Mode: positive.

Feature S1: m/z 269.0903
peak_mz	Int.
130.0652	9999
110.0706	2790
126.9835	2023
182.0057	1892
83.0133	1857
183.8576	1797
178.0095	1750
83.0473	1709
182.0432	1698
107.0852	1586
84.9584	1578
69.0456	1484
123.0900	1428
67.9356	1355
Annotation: Likely formula C13H14N2O3 ([M+Na]+, ion C13H14N2NaO3+).

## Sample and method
Organism or sample type: Homo sapiens
MS platform: 6545 Q-TOF LC/MS
Sample metadata: dose: 50 uL injection
Study: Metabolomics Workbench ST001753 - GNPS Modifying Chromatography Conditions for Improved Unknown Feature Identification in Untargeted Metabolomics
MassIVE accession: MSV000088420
